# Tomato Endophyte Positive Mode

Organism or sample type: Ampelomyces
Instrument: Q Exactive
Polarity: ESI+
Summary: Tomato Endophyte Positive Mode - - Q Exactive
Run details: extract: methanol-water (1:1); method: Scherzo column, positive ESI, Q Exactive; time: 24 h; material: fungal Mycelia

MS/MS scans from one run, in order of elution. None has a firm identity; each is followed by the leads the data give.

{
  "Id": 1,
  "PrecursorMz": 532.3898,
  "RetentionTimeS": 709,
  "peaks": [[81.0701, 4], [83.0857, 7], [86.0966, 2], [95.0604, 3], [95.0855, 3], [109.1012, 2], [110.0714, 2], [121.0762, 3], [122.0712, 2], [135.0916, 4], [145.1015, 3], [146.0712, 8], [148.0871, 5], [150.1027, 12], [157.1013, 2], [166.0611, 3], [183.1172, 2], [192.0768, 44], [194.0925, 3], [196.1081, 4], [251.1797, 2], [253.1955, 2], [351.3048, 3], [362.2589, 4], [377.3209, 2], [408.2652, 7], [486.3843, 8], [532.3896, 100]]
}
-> Mass differences fit CH2O2 to 486.3843. Fragments with one fitting formula: 150.1027 C8H12N3+, 148.0871 C8H10N3+, 146.0712 C8H8N3+, 145.1015 C11H13+, 135.0916 C8H11N2+, 121.0762 C7H9N2+, 95.0855 C7H11+, 95.0604 C5H7N2+, 86.0966 C5H12N+, 83.0857 C6H11+, 81.0701 C6H9+. Formula candidates: C34H50N3O2+, score 0.31.

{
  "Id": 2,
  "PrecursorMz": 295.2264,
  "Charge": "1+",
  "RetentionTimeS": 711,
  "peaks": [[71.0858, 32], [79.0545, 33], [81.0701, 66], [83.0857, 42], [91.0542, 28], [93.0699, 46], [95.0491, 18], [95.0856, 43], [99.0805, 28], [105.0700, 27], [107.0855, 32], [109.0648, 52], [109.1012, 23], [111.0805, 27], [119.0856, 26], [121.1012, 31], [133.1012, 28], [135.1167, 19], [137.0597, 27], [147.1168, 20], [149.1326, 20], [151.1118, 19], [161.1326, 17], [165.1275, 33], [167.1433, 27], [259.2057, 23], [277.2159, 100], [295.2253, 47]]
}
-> Ion C18H31O3+, likely [M+H]+ of C18H30O3; structure open. Class: Fatty Acyls.
Peak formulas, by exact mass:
- 295.2253 precursor
- 277.2159 C18H29O2+ (loss of H2O)
- 259.2057 C18H27O+ (loss of 2 H2O)
- 167.1433 C11H19O+
- 165.1275 C11H17O+
- 161.1326 C12H17+
- 151.1118 C10H15O+
- 149.1326 C11H17+
- 147.1168 C11H15+
- 137.0597 C8H9O2+
- 135.1167 C10H15+
- 133.1012 C10H13+
- 121.1012 C9H13+
- 119.0856 C9H11+
- 111.0805 C7H11O+
- 109.1012 C8H13+
- 109.0648 C7H9O+
- 107.0855 C8H11+
- 105.0700 C8H9+
- 99.0805 C6H11O+
- 95.0856 C7H11+
- 95.0491 C6H7O+
- 93.0699 C7H9+
- 91.0542 C7H7+
- 83.0857 C6H11+
- 81.0701 C6H9+
- 79.0545 C6H7+
- 71.0858 C5H11+

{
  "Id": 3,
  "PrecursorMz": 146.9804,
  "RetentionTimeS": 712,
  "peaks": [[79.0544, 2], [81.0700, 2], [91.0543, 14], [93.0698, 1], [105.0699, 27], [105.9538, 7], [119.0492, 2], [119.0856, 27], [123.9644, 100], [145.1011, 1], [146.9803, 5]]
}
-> Unassigned.

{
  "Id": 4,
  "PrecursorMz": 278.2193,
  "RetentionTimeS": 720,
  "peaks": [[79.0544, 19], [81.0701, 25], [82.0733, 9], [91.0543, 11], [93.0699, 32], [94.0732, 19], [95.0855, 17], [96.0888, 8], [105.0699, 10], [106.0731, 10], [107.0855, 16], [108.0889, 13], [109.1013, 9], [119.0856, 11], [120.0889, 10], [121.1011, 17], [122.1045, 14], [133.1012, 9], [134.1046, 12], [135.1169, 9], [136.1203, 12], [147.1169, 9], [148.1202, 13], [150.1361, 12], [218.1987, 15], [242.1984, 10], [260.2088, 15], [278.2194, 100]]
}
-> Ion formula C18H29O2+; adduct and structure open. What was isolated is the M+1 isotope of that ion.

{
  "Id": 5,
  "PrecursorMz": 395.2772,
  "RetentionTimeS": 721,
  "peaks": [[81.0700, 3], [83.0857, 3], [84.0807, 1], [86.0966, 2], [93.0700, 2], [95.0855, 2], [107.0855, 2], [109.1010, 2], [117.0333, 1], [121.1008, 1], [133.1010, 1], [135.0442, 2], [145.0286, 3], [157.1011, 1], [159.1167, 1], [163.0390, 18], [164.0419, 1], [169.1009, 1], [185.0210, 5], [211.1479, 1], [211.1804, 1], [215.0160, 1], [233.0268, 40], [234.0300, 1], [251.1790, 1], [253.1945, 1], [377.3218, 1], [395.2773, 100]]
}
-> Tentative composition C21H40NaO5+. Another ion of the same compound would help confirm this.

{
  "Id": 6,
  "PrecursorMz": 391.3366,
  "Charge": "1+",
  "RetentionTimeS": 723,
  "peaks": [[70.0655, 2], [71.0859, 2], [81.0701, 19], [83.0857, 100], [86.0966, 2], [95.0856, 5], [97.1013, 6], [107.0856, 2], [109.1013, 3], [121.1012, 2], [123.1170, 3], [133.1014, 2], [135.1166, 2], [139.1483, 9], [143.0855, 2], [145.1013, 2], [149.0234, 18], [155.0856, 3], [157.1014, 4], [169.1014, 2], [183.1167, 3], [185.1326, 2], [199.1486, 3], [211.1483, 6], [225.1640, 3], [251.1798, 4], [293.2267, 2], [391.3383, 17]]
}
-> Tentative composition C29H43+.
Peak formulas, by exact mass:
- 391.3383 precursor
- 211.1483 C16H19+
- 157.1014 C12H13+
- 139.1483 C10H19+
- 97.1013 C7H13+
- 95.0856 C7H11+
- 83.0857 C6H11+
- 81.0701 C6H9+

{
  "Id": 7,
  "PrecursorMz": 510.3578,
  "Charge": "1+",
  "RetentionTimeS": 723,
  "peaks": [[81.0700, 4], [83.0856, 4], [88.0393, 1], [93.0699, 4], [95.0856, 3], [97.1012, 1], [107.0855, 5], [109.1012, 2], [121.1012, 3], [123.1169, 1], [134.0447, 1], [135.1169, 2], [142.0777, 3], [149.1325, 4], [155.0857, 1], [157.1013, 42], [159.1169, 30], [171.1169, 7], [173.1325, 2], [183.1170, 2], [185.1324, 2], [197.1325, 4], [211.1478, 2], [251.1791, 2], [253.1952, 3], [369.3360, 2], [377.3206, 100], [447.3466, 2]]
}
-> Tentative composition C32H48NO4+.
Peak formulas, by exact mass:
- 377.3206 C28H41+
- 171.1169 C13H15+
- 159.1169 C12H15+
- 157.1013 C12H13+
- 149.1325 C11H17+
- 107.0855 C8H11+
- 93.0699 C7H9+
- 81.0700 C6H9+

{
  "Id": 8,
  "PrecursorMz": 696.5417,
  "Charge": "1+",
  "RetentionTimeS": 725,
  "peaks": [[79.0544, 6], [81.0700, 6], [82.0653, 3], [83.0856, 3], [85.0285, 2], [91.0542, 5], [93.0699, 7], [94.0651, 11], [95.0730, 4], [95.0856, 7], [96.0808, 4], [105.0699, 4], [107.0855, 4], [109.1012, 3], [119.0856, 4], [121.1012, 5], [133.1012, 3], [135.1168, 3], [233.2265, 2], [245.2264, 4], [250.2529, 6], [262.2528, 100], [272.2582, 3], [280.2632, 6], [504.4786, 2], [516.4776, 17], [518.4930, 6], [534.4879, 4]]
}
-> Tentatively the lipid HexCer 34:3;O2 (C40H73NO8, [M+H]+).
Peak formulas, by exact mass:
- 534.4879 C34H64NO3+
- 518.4930 C34H64NO2+
- 516.4776 C34H62NO2+
- 280.2632 C18H34NO+
- 262.2528 C18H32N+
- 250.2529 C17H32N+
- 121.1012 C9H13+
- 119.0856 C9H11+
- 107.0855 C8H11+
- 105.0699 C8H9+
- 95.0856 C7H11+
- 94.0651 C6H8N+
- 93.0699 C7H9+
- 91.0542 C7H7+
- 81.0700 C6H9+
- 79.0544 C6H7+

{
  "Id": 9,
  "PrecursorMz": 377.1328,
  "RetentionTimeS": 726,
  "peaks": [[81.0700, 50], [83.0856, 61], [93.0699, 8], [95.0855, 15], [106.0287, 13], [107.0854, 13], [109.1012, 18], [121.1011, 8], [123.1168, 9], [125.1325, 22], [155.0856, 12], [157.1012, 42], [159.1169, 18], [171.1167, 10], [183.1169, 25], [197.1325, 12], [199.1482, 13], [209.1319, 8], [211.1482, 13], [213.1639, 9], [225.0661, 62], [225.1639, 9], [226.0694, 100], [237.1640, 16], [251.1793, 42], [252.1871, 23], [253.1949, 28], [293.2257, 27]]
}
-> Fragments with one fitting formula: 171.1167 C13H15+, 159.1169 C12H15+, 157.1012 C12H13+, 155.0856 C12H11+, 125.1325 C9H17+, 123.1168 C9H15+, 121.1011 C9H13+, 109.1012 C8H13+, 107.0854 C8H11+, 95.0855 C7H11+, 93.0699 C7H9+, 83.0856 C6H11+, 81.0700 C6H9+.

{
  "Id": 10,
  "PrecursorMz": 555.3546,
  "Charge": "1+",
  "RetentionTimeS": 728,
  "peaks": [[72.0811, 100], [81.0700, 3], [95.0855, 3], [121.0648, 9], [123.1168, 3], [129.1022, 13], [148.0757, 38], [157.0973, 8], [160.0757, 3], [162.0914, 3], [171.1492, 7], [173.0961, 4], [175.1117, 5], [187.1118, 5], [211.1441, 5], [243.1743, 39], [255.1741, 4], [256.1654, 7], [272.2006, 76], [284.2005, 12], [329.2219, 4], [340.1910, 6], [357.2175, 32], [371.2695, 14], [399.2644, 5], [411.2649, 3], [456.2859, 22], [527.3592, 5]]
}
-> Fragments with one fitting formula: 171.1492 C9H19N2O+, 157.0973 C7H13N2O2+, 129.1022 C6H13N2O+, 121.0648 C8H9O+, 72.0811 C4H10N+. Formula candidates: C31H47N4O5+, score 0.11.

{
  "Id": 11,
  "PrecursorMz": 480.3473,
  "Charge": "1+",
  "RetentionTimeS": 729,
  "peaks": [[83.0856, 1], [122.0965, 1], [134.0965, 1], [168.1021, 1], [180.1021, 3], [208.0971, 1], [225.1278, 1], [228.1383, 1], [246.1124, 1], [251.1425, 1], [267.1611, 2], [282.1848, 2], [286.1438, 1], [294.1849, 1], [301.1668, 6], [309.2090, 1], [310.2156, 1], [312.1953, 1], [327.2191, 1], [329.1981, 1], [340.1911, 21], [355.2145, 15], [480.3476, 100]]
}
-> Tentative composition C31H46NO3+.
Peak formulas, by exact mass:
- 480.3476 precursor
- 355.2145 C22H29NO3+•
- 340.1911 C21H26NO3+
- 312.1953 C20H26NO2+
- 310.2156 C21H28NO+
- 301.1668 C18H23NO3+•
- 282.1848 C19H24NO+
- 208.0971 C11H14NO3+
- 180.1021 C10H14NO2+
- 134.0965 C9H12N+

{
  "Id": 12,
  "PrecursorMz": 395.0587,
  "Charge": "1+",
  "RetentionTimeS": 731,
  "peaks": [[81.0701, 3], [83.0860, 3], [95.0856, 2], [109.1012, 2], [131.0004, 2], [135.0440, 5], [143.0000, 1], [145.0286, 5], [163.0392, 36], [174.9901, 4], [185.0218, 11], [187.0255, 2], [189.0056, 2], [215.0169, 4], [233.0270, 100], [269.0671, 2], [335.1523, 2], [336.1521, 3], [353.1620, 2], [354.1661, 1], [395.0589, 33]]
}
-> [M+Na]+ of C15H16O11; a weak lead is 2-O-caffeoylglucaric acid, O=C(C=Cc1ccc(O)c(O)c1)OC(C(=O)O)C(O)C(O)C(O)C(=O)O or something close to it.
Peak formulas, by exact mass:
- 395.0589 precursor
- 233.0270 C6H10NaO8+
- 185.0218 C9H6NaO3+
- 163.0392 C9H7O3+
- 145.0286 C9H5O2+
- 135.0440 C8H7O2+
Ranked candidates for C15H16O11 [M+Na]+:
- 2-O-caffeoylglucaric acid, O=C(C=Cc1ccc(O)c(O)c1)OC(C(=O)O)C(O)C(O)C(O)C(=O)O: 39%
- O=C(C=Cc1ccc(O)c(O)c1)OC(=O)C(O)C(O)C(O)C(O)C(=O)O: 4%
- other: 57%

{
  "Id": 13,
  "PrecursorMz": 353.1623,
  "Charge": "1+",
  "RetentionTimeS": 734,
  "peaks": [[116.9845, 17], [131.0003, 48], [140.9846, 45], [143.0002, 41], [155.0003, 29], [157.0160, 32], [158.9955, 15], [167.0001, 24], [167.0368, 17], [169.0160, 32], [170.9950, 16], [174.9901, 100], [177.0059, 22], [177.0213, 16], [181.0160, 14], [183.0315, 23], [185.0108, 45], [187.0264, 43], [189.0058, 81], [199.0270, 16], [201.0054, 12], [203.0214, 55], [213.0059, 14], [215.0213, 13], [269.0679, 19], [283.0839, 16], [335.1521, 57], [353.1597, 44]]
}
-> Mass differences fit H2O to 335.1521. Formula candidates: C17H26N2O4P+, score 0.57; C16H22FN4O4+, score 0.41. Top candidate: [M+H]+ of C17H25N2O4P. If C17H26N2O4P+: fragment formulas: 335.1521 C17H24N2O3P+, 283.0839 C12H16N2O4P+, 269.0679 C11H14N2O4P+, 215.0213 C7H8N2O4P+, 213.0059 C7H6N2O4P+, 203.0214 C6H8N2O4P+, 201.0054 C6H6N2O4P+, 199.0270 C7H8N2O3P+, 189.0058 C5H6N2O4P+, 187.0264 C6H8N2O3P+, 185.0108 C6H6N2O3P+, 177.0059 C4H6N2O4P+, 174.9901 C4H4N2O4P+, 170.9950 C5H4N2O3P+, 158.9955 C4H4N2O3P+.

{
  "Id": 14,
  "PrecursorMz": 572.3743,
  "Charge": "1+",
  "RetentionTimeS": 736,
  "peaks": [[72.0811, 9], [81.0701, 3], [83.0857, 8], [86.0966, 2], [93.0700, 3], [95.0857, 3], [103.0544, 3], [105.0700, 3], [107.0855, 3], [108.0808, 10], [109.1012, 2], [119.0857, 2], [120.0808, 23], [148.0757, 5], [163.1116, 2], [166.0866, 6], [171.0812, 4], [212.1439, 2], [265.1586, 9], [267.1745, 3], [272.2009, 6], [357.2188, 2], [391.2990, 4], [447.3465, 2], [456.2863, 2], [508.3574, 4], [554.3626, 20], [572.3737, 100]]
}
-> Tentative composition C37H50NO4+.
Peak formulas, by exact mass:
- 572.3737 precursor
- 554.3626 C37H48NO3+ (loss of H2O)
- 508.3574 C36H46NO+ (loss of CH2O2 + H2O)
- 391.2990 C28H39O+
- 272.2009 C18H26NO+
- 267.1745 C19H23O+
- 265.1586 C19H21O+
- 212.1439 C15H18N+
- 171.0812 C12H11O+
- 166.0866 C9H12NO2+
- 163.1116 C11H15O+
- 148.0757 C9H10NO+
- 120.0808 C8H10N+
- 119.0857 C9H11+
- 109.1012 C8H13+
- 108.0808 C7H10N+
- 107.0855 C8H11+
- 105.0700 C8H9+
- 103.0544 C8H7+
- 95.0857 C7H11+
- 93.0700 C7H9+
- 86.0966 C5H12N+
- 83.0857 C6H11+
- 81.0701 C6H9+
- 72.0811 C4H10N+

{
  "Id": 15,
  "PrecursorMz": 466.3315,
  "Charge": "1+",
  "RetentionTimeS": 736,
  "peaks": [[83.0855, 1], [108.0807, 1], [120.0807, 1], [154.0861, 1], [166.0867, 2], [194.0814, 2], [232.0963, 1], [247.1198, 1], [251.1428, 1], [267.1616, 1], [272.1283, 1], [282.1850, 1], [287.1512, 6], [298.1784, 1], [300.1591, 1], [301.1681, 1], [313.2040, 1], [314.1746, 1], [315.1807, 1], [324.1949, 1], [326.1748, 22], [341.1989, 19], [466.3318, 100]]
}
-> Formula candidates: C30H44NO3+, score 0.87. Top candidate: [M+H]+ of C30H43NO3. If C30H44NO3+: main product ions: 326.1748 C20H24NO3+, 272.1283 C16H18NO3+, 194.0814 C10H12NO3+, 166.0867 C9H12NO2+, 154.0861 C8H12NO2+, 120.0807 C8H10N+.

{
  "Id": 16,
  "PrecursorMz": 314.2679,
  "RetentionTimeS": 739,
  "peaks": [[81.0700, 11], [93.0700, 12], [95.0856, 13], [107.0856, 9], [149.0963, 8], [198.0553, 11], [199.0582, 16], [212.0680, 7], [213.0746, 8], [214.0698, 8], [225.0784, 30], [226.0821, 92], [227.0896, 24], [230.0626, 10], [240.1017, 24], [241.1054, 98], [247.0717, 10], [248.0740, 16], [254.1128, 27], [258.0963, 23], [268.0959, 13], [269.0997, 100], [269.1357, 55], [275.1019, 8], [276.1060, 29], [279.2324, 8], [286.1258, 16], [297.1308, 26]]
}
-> Fragments with one fitting formula: 107.0856 C8H11+, 95.0856 C7H11+, 93.0700 C7H9+, 81.0700 C6H9+.

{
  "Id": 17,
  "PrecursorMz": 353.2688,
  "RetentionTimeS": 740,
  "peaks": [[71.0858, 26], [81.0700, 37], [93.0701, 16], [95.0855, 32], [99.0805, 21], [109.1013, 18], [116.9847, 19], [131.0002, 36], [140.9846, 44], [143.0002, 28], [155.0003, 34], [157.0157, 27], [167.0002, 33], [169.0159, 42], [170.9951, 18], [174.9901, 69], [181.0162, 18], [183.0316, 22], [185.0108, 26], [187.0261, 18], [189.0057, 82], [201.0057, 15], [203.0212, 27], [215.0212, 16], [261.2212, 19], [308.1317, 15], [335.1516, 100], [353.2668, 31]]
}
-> Tentative composition C21H37O4+. A better scan would help confirm this. Some main peaks are unassigned, so the spectrum may be mixed.

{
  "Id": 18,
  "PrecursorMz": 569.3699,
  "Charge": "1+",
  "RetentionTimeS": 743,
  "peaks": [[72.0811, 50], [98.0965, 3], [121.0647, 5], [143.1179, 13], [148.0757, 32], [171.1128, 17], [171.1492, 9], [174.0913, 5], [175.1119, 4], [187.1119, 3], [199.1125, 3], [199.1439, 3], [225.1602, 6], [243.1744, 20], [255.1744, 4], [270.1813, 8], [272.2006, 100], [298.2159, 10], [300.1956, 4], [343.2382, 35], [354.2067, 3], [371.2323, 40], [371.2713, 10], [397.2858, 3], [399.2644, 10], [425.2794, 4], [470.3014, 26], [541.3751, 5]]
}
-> Ion C32H49N4O5+, likely [M+H]+ of C32H48N4O5; structure open.
Peak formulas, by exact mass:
- 541.3751 C31H49N4O4+ (loss of CO)
- 470.3014 C27H40N3O4+ (loss of C5H9NO)
- 399.2644 C24H35N2O3+
- 371.2323 C22H31N2O3+
- 343.2382 C21H31N2O2+
- 300.1956 C19H26NO2+
- 298.2159 C20H28NO+
- 272.2006 C18H26NO+
- 270.1813 C13H24N3O3+
- 255.1744 C18H23O+
- 243.1744 C17H23O+
- 225.1602 C12H21N2O2+
- 174.0913 C11H12NO+
- 171.1492 C9H19N2O+
- 171.1128 C8H15N2O2+
- 148.0757 C9H10NO+
- 143.1179 C7H15N2O+
- 121.0647 C8H9O+
- 72.0811 C4H10N+
Ranked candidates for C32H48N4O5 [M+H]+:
- CC(C)=CCCC(C)=CCc1cc(CC2NC(=O)C(C(C)C)NC(=O)C(C(C)C)NC(=O)C(C)NC2=O)ccc1O (in silico): 15%
- other: 85%

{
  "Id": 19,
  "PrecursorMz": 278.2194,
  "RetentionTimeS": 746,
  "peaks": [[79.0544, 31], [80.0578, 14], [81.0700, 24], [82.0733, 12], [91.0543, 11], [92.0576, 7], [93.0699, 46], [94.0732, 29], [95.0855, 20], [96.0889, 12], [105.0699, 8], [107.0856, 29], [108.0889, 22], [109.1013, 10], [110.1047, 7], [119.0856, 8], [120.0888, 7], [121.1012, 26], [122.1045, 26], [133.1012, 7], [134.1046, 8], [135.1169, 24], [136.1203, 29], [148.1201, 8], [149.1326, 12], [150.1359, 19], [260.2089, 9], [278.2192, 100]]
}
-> Ion formula C18H29O2+; adduct and structure open. What was isolated is the M+1 isotope of that ion.
